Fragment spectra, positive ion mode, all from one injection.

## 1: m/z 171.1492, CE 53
• 72.0446 → 100 C3H6NO+,
• 171.1497 → 71 C9H19N2O+ (precursor),
• 89.0710 → 60 C3H9N2O+,
• 130.1594 → 56,
• 55.0546 → 33 C4H7+,
• 88.0389 → 25,
• 101.0696 → 22,
• 145.8856 → 17,
• 102.8661 → 17,
• 77.8838 → 16,
• 69.9913 → 14
ID: Ion formula probably C9H19N2O+. Confidence 0.60. RT 10.1 min.
Candidates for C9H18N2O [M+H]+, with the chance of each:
3-Cyclohexyl-1,1-dimethylurea, CN(C)C(=O)NC1CCCCC1: 16%
none of these: 84%

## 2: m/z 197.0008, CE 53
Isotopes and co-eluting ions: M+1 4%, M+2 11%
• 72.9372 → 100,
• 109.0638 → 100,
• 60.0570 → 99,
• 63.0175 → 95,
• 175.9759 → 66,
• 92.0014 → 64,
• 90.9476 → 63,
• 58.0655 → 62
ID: Reads as inorganic or metal-containing ion. A better scan would help confirm this. Confidence 0.78. RT 10.1 min.

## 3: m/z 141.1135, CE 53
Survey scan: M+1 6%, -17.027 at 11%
• 141.1137 → 100 C6H13N4+ (precursor),
• 100.0758 → 61,
• 112.0871 → 46 C5H10N3+,
• 85.0762 → 29 C4H9N2+,
• 98.0714 → 11 C4H8N3+,
• 58.0656 → 9 C3H8N+,
• 58.0292 → 7,
• 71.0606 → 5 C3H7N2+,
• 69.0337 → 2
ID: Composition C6H13N4+; not identified further. Likely class: Diazinanes. Confidence 0.99. RT 10.2 min.

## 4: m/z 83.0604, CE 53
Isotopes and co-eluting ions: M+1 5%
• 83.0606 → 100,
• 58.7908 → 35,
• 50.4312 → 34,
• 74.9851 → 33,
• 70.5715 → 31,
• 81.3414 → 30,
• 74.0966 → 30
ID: Composition C4H7N2+; not identified further. A better scan would help confirm this. Much of the strong signal is not assigned to this ion. RT 10.2 min.

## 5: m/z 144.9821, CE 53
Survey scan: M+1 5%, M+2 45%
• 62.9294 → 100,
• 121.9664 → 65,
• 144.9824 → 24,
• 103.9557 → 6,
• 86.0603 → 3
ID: Reads as inorganic or metal-containing ion. Confidence 0.80. RT 10.2 min.

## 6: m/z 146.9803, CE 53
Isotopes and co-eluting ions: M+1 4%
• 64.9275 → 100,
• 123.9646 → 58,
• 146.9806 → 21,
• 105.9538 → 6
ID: Reads as inorganic or metal-containing ion. Confidence 0.80. RT 10.2 min.

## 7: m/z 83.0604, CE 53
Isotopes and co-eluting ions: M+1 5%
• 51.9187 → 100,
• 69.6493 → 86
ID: Composition C4H7N2+; not identified further. A better scan would help confirm this. Much of the strong signal is not assigned to this ion. RT 10.3 min.

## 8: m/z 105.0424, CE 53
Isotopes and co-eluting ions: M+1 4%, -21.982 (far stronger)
• 64.0161 → 100 C2H3NNa+,
• 87.0553 → 8,
• 77.7928 → 5,
• 82.8729 → 4,
• 52.3154 → 4,
• 62.2566 → 4,
• 68.2072 → 4
ID: Ion formula probably C4H6N2Na+. This ion alone may not settle the call. Confidence 0.87. RT 10.3 min.

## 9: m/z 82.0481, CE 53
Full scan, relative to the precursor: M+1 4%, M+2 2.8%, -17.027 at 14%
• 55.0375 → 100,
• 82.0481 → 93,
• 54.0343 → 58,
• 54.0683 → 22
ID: Composition C4H5N2+; not identified further. The selected precursor is its M+1 isotope peak. RT 10.3 min.

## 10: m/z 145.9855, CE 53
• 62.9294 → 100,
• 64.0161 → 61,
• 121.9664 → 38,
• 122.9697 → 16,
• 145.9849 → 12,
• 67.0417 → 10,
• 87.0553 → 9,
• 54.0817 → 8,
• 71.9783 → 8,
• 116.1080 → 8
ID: Reads as inorganic or metal-containing ion. Confidence 0.80. RT 10.3 min.

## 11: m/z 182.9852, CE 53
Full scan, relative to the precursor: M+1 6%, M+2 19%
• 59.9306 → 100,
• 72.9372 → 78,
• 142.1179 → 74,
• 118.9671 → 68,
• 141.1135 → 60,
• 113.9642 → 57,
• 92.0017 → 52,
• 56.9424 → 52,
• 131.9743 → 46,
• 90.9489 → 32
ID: Reads as inorganic or metal-containing ion. Confidence 0.80. RT 10.3 min.

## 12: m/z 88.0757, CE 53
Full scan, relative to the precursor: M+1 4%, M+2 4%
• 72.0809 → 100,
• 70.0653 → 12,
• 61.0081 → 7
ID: Likely formula C4H9NO ([M+H]+, ion C4H10NO+). RT 10.3 min.

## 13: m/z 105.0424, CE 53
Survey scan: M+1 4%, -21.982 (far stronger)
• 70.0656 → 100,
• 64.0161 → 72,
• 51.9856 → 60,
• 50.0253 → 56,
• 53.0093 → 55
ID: Ion formula probably C4H6N2Na+. This ion alone may not settle the call. Much of the strong signal is not assigned to this ion. RT 10.3 min.

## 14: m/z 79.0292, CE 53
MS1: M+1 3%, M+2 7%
• 52.0187 → 100 C3H2N+,
• 79.0291 → 14 C4H3N2+ (precursor),
• 68.9965 → 4,
• 70.1589 → 4,
• 65.6855 → 4
ID: Likely formula C4H2N2 ([M+H]+, ion C4H3N2+). A better scan would help confirm this. Confidence 0.87. RT 10.4 min.
Candidates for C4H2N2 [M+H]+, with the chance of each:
fumaronitrile, N#CC=CC#N: 33%
none of these: 67%

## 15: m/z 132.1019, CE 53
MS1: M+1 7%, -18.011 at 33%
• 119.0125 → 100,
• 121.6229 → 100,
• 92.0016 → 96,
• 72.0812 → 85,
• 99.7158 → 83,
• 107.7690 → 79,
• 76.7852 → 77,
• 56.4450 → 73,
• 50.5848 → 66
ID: Ion formula probably C6H14NO2+. Much of the strong signal is not assigned to this ion. RT 10.4 min.

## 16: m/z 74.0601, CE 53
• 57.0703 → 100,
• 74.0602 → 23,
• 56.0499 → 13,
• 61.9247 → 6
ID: Likely formula C3H7NO ([M+H]+, ion C3H8NO+). The spectrum may be mixed. RT 10.4 min.

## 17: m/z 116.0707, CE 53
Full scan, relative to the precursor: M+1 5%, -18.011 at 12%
• 71.0130 → 100 C3H3O2+,
• 88.0395 → 93 C3H6NO2+,
• 58.0655 → 26 C3H8N+,
• 75.1001 → 25,
• 116.0713 → 21 C5H10NO2+ (precursor),
• 75.0761 → 18,
• 74.0968 → 17,
• 59.0609 → 13,
• 60.0560 → 13
ID: Likely formula C5H9NO2 ([M+H]+, ion C5H10NO2+). Confidence 0.88. RT 10.4 min.
Candidates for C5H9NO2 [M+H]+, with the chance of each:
3-ethoxyprop-2-enamide, CCOC=CC(N)=O: 11%
none of these: 89%

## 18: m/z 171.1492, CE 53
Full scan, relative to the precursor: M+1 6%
• 72.0445 → 100 C3H6NO+,
• 130.1592 → 55,
• 171.1494 → 52 C9H19N2O+ (precursor),
• 89.0709 → 48 C3H9N2O+,
• 55.0546 → 32 C4H7+,
• 55.9456 → 11
ID: Likely formula C9H18N2O ([M+H]+, ion C9H19N2O+). Likely class: Organic carbonic acids and derivatives. Confidence 0.89. RT 10.5 min.
Candidates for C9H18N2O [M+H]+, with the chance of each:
3-Cyclohexyl-1,1-dimethylurea, CN(C)C(=O)NC1CCCCC1: 18%
1-Cyclohexyl-3-ethylurea, CCNC(=O)NC1CCCCC1: 5%
none of these: 77%

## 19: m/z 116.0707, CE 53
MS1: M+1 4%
• 58.0655 → 100 C3H8N+,
• 59.0734 → 49,
• 86.7064 → 33,
• 100.8054 → 31,
• 57.8586 → 27,
• 54.8156 → 26
ID: Composition C5H10NO2+; not identified further. Confidence 1.00. RT 10.5 min.
Candidates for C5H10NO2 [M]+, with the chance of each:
C[N+](C)(C)C(=O)C=O (in silico): 9%
C[N+](C)(C)C1OC1=O (in silico): 3%
none of these: 88%

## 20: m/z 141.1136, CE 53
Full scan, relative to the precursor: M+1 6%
• 141.1137 → 100 C6H13N4+ (precursor),
• 112.0871 → 43 C5H10N3+,
• 100.0758 → 34,
• 85.0761 → 29 C4H9N2+,
• 98.0713 → 11 C4H8N3+,
• 58.0655 → 8 C3H8N+,
• 71.0605 → 4 C3H7N2+,
• 58.0292 → 4,
• 92.0010 → 1,
• 100.1122 → 1,
• 69.0334 → 1
ID: [M+H]+ of C6H12N4, probably Methenamine, C1N2CN3CN1CN(C2)C3. Likely class: Diazinanes. Confidence 0.80. RT 10.5 min.
Candidates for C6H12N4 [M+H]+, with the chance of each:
Methenamine, C1N2CN3CN1CN(C2)C3: 80%
none of these: 20%

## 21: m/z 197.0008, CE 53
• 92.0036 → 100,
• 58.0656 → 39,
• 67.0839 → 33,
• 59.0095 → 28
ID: Reads as inorganic or metal-containing ion. A better scan would help confirm this. Confidence 0.78. RT 10.5 min.

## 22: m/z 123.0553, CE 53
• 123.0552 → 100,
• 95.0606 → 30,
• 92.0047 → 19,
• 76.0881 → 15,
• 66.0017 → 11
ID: Ion formula probably C6H7N2O+. The spectrum may be mixed. RT 10.5 min.

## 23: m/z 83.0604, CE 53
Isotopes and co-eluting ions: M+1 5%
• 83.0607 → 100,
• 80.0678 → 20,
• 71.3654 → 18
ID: Composition C4H7N2+; not identified further. A better scan would help confirm this. RT 10.6 min.

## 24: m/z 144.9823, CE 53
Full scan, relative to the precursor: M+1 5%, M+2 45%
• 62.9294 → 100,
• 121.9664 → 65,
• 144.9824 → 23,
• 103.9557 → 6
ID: Reads as inorganic or metal-containing ion. Confidence 0.80. RT 10.6 min.

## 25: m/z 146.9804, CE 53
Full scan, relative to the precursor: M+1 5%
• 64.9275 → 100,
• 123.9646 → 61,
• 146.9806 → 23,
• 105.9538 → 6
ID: Reads as inorganic or metal-containing ion. Confidence 0.80. RT 10.6 min.

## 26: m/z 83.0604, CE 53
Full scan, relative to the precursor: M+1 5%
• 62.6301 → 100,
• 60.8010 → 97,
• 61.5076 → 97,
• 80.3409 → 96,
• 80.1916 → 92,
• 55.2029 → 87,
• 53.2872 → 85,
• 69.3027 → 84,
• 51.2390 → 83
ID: Composition C4H7N2+; not identified further. A better scan would help confirm this. Much of the strong signal is not assigned to this ion. RT 10.6 min.

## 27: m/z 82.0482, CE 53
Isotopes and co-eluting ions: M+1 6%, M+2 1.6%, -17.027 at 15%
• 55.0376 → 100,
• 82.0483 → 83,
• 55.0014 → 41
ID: Composition C4H5N2+; not identified further. The selected precursor is its M+1 isotope peak. RT 10.6 min.

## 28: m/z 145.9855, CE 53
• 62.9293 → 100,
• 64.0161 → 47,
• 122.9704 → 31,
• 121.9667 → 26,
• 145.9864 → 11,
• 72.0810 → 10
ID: Reads as inorganic or metal-containing ion. Confidence 0.80. RT 10.7 min.

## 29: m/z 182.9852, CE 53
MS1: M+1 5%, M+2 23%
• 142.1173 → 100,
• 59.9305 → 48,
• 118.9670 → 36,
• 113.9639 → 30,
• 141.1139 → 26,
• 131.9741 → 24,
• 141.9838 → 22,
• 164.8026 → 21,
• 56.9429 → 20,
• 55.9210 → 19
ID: Reads as inorganic or metal-containing ion. Confidence 0.65. RT 10.7 min.

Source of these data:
MS platform: Thermo Q Exactive Orbitrap
Run details: run type: blank
Data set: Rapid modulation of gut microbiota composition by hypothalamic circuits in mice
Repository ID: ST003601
